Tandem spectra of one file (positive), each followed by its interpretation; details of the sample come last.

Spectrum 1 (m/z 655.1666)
(145.027,14.8) "C9H5O2+"
(177.054,100.0) "C10H9O3+"
(178.057,10.7)
(317.065,24.2) "C16H13O7+"
(318.067,4.9)
(321.096,6.5) "C16H17O7+"
(339.107,3.5)
Annotation: [M+H]+ of C32H30O15; a weak lead is isorhamnetin 3-O-(6"-O-feruloyl)-glucoside, COc1cc(C=CC(=O)OCC2OC(Oc3c(-c4ccc(O)c(OC)c4)oc4cc(O)cc(O)c4c3=O)C(O)C(O)C2O)ccc1O or something close to it. Likely class: Flavonoids. (p = 0.52). RT = 4.7 min.
Chance of each structure for C32H30O15 [M+H]+: isorhamnetin 3-O-(6"-O-feruloyl)-glucoside, COc1cc(C=CC(=O)OCC2OC(Oc3c(-c4ccc(O)c(OC)c4)oc4cc(O)cc(O)c4c3=O)C(O)C(O)C2O)ccc1O: 0.39 | COc1cc(O)c2c(=O)c(OC3OC(COC(=O)C=Cc4ccc(O)c(OC)c4)C(O)C(O)C3O)c(-c3ccc(O)c(O)c3)oc2c1 (in silico): 0.04 | other: 0.57

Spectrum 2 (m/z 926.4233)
(109.028,25.7) "C6H5O2+"
(121.098,34.4)
(127.040,29.9)
(135.115,31.0) "C10H15+"
(145.048,40.4) "C6H9O4+"
(149.134,25.7)
(161.130,35.0) "C12H17+"
(189.163,59.5) "C14H21+"
(190.169,15.4)
(199.144,22.7)
(205.195,48.6) "C15H25+"
(206.203,15.5)
(213.131,17.1)
(215.132,15.6)
(227.141,15.6) "C16H19O+"
(231.051,38.6)
(241.070,22.6) "C11H13O6+"
(249.061,35.3)
(255.210,57.8) "C19H27+"
(257.105,19.6)
(259.078,38.6) "C11H15O7+"
(283.203,81.3) "C20H27O+"
(284.208,25.3)
(299.199,15.4) "C20H27O2+"
(301.215,51.9) "C20H29O2+"
(405.096,18.6)
(407.115,32.0) "C16H23O12+"
(409.235,21.4) "C26H33O4+"
(445.258,100.0)
(446.258,23.8) "C18H40NO11+"
(449.089,41.7)
(451.107,89.6)
(463.266,69.0) "C26H39O7+"
(464.273,30.7)
(693.316,15.7) "C28H53O19+"
(887.391,26.6)
Annotation: Ion formula probably C41H68NO22+. (p = 0.54). RT = 4.7 min

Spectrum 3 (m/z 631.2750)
(140.070,23.9) "C7H10NO2+"
(146.062,7.8)
(177.056,6.7)
(190.048,6.8) "C10H8NO3+"
(204.066,28.5)
(206.075,12.1) "C6H12N3O5+"
(269.130,14.7)
(271.104,10.9) "C15H15N2O3+"
(285.121,9.1) "C16H17N2O3+"
(287.137,36.2) "C16H19N2O3+"
(313.119,34.7) "C22H17O2+"
(314.127,7.6) "C20H16N3O+"
(345.145,27.1) "C23H21O3+"
(346.149,9.5)
(390.179,13.1)
(399.157,17.0) "C26H23O4+"
(400.165,33.4) "C24H22N3O3+"
(401.166,13.9)
(414.179,11.8) "C25H24N3O3+"
(415.190,7.0) "C27H27O4+"
(417.168,20.3) "C26H25O5+"
(418.171,16.1) "C24H24N3O4+"
(419.168,6.5)
(450.213,9.3)
(458.170,100.0)
(459.179,89.0) "C28H27O6+ (C6H12N4O2 lost)"
(460.182,36.2)
(461.186,8.0)
(490.207,21.8) "C31H28N3O3+ (C3H11NO5 lost)"
(491.206,19.6)
(557.239,7.4) "C31H33N4O6+ (C3H6O2 lost)"
(581.239,9.2) "C33H33N4O6+ (CH6O2 lost)"
(599.248,99.3) "C33H35N4O7+ (CH4O lost)"
(600.250,38.1)
(601.255,7.8)
(631.279,14.2) "precursor"
Annotation: [M+H]+ of C34H38N4O8; best candidate, uncertain: C=CC1=C(C)C(=Cc2[nH]c(C3c4[nH]c(CC5NC(=O)C(C)=C5CCO)c(C)c4C(=O)C3C(=O)OC)c(CCC(=O)O)c2C)NC1=O. Likely class: Tetrapyrroles and derivatives. (p = 0.65). RT = 5.2 min.
Chance of each structure for C34H38N4O8 [M+H]+: C=CC1=C(C)C(=Cc2[nH]c(C3c4[nH]c(CC5NC(=O)C(C)=C5CCO)c(C)c4C(=O)C3C(=O)OC)c(CCC(=O)O)c2C)NC1=O: 0.65 | C=CC1=C(C)C(c2[nH]c(C3c4[nH]c(Cc5[nH]c(C=O)c(C)c5CCO)c(C)c4C(=O)C3C(=O)OC)c(CCC(=O)O)c2C)NC1=O: 0.04 | other: 0.31

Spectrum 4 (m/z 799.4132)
(129.053,3.2) "C6H9O3+"
(147.065,1.7) "C6H11O4+"
(799.407,100.0) "precursor"
Annotation: [M+Na]+ of C38H64O16; a weak lead is Hexsose + Hexsose-deoxyHexose + C20H32, C=CC(C)(CCC=C(C)CCC=C(C)CCC=C(C)COC1OC(CO)C(O)C(O)C1O)OC1OC(CO)C(OC2OC(C)C(O)C(O)C2O)C(O)C1O or something close to it. Another ion of the same compound would help confirm this. (p = 0.58). RT = 5.4 min

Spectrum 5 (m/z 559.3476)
(81.069,7.6) "C6H9+"
(83.085,8.2) "C6H11+"
(85.028,13.0) "C4H5O2+"
(95.085,20.6) "C7H11+"
(97.029,13.1) "C5H5O2+"
(97.101,8.8) "C7H13+"
(105.018,40.1) "C3H5O4+"
(107.086,6.4) "C8H11+"
(109.027,21.9) "C6H5O2+"
(109.100,35.3) "C8H13+"
(121.101,13.2) "C9H13+"
(123.116,34.5) "C9H15+"
(125.132,8.1) "C9H17+"
(127.039,46.4) "C6H7O3+"
(135.117,10.1) "C10H15+"
(137.134,23.5)
(138.134,8.7)
(145.049,57.3) "C6H9O4+"
(145.101,5.6) "C11H13+"
(149.132,42.3) "C11H17+"
(151.147,26.0) "C11H19+"
(159.027,8.7) "C6H7O5+"
(163.146,15.1) "C12H19+"
(165.163,13.1) "C12H21+"
(189.039,12.4) "C7H9O6+"
(191.181,14.4)
(193.191,7.0)
(195.173,6.0) "C13H23O+"
(205.197,7.7)
(219.211,12.1)
(231.048,34.7) "C9H11O7+"
(249.056,21.6)
(275.273,51.9) "C20H35+"
(276.274,7.4)
(293.282,100.0) "C20H37O+"
(294.283,20.2)
Annotation: Ion formula probably C29H51O10+. (p = 0.81). RT = 5.5 min

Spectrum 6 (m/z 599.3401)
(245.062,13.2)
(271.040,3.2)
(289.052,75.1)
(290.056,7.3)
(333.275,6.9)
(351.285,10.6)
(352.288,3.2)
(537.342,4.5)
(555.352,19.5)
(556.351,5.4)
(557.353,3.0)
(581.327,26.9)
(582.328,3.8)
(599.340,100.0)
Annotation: Mass differences fit H2O to 581.327, CO2 to 555.352. Ranked ion formulas (unconfirmed): C30H48N4NaO7+ 0.27. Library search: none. RT = 5.5 min

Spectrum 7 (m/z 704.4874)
(184.072,100.0) "C5H15NO4P+"
(185.075,11.0)
(643.998,3.7)
(704.484,12.0) "precursor"
Annotation: A weak lead: PS 31:0, C37H72NO10P, [M+H-H2O]+. (p = 0.53). RT = 7.8 min

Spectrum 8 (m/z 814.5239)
(184.073,100.0) "C5H15NO4P+"
(185.077,7.8)
(814.523,27.5) "precursor"
Annotation: Ion formula probably C43H77NO11P+. (p = 0.68). RT = 8.1 min

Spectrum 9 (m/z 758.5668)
(184.072,100.0) "C5H15NO4P+"
(185.074,5.1)
(575.501,22.3) "C37H67O4+ (C5H14NO4P lost)"
(576.511,5.8)
(617.549,15.9) "C40H73O4+ (C2H8NO4P lost)"
(618.556,6.1) "C36H77NO4P+ (C6H4O4 lost)"
(758.573,7.1) "precursor"
Annotation: Ion formula probably C42H81NO8P+. This scan alone may not settle the call. (p = 0.73). RT = 9.4 min

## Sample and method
Source given for the study: food metagenome
Mass spectrometer: maXis
Study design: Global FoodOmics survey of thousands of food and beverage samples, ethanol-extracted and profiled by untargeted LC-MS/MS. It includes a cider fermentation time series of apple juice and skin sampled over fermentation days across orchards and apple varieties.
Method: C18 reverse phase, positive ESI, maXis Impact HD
Material: food
Extract: ethanol-water
Study: GFOP - Food - Plate1-26;28
Accession: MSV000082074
